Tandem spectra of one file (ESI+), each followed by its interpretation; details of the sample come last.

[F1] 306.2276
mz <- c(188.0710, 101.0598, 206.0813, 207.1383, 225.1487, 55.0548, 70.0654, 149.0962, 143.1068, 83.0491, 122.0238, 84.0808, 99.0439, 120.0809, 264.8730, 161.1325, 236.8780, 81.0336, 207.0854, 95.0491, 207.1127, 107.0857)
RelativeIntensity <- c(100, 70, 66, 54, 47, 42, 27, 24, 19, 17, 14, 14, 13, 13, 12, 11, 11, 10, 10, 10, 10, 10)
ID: Tentative composition C15H32NO5+. A better scan would help confirm this. Eluted at 99 s.

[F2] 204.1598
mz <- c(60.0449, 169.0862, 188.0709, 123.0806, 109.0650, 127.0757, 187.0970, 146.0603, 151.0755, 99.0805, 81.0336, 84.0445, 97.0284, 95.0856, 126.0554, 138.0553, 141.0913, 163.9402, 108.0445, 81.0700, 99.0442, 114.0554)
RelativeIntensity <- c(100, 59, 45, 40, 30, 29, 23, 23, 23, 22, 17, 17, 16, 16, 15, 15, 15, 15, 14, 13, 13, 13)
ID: Tentative composition C10H22NO3+. A better scan would help confirm this. Eluted at 93 s.

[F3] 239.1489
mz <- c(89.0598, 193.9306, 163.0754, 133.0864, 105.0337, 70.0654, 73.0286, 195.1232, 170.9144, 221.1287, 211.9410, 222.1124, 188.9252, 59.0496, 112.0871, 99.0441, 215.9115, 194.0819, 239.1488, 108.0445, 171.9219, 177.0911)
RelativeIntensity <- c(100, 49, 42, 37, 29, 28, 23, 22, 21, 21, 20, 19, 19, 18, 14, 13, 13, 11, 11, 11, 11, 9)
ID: By mass alone: 133.0864 C6H13O3+, 112.0871 C5H10N3+, 89.0598 C4H9O2+, 70.0654 C4H8N+, 59.0496 C3H7O+. Eluted at 98 s.

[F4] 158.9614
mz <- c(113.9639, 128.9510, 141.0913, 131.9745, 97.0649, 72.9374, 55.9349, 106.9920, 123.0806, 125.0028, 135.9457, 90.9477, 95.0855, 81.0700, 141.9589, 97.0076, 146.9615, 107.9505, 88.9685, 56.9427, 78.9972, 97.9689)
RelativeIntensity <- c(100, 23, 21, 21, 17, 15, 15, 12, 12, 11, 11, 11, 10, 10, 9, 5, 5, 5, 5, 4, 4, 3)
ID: Likely inorganic or metal-containing ion. Eluted at 93 s.

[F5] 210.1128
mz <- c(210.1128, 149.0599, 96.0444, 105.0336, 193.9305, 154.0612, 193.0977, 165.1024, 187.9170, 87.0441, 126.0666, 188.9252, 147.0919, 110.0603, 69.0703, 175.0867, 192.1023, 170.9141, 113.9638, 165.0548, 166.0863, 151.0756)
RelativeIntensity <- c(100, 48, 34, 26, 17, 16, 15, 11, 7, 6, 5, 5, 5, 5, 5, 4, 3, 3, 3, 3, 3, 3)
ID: Composition C11H16NO3+; not identified further. A better scan would help confirm this. Eluted at 95 s.

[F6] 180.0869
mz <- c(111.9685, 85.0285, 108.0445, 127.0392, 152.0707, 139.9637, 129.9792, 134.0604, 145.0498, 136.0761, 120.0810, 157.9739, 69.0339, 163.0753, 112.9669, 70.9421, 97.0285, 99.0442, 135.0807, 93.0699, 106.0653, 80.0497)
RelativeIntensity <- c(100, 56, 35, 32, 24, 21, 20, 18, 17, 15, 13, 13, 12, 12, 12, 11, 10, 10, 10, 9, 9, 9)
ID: Composition C6H14NO5+; not identified further. Much of the strong signal is not assigned to this ion. Eluted at 98 s.

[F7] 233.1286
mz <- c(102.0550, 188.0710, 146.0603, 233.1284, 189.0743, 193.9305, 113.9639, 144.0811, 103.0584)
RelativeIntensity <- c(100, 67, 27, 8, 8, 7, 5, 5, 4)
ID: Fragment formulas: 188.0710 C11H10NO2+, 146.0603 C9H8NO+, 144.0811 C10H10N+, 102.0550 C4H8NO2+. Likely 2-(dimethylamino)-3-(1H-indol-3-yl)propanoic acid, CN(C)C(Cc1c[nH]c2ccccc12)C(=O)O (C13H16N2O2, [M+H]+). Class: Indoles and derivatives. Eluted at 100 s.
Candidates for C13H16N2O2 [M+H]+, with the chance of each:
2-(dimethylamino)-3-(1H-indol-3-yl)propanoic acid, CN(C)C(Cc1c[nH]c2ccccc12)C(=O)O 0.71
none of these 0.29

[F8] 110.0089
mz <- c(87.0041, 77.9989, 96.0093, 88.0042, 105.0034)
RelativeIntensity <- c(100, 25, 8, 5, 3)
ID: Probably not a sample metabolite as such: magnesium adduct ion, MgC3H4NO2+. Eluted at 95 s.

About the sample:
Source: Homo sapiens
Acquired on: Q Exactive
Study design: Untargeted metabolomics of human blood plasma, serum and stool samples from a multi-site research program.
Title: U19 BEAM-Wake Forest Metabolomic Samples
